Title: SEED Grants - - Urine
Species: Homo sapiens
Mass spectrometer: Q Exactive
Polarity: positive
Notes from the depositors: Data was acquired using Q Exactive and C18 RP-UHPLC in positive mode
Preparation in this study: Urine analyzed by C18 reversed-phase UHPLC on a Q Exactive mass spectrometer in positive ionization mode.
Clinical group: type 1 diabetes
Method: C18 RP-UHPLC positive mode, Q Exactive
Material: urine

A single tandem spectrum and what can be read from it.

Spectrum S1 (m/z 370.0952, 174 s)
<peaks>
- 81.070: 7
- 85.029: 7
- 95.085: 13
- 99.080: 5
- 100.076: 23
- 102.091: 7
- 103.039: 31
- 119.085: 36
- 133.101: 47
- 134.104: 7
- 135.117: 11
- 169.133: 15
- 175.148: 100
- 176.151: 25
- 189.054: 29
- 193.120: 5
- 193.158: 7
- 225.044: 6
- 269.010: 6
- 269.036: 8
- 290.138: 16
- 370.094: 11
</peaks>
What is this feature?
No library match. Candidate ion formulas, none certain: C16H20NO7S+, score 0.42. Small ions: 169.133 C9H17N2O+, 135.117 C10H15+, 133.101 C10H13+, 119.085 C9H11+, 103.039 C4H7O3+, 102.091 C5H12NO+, 100.076 C5H10NO+, 95.085 C7H11+, 85.029 C4H5O2+, 81.070 C6H9+.
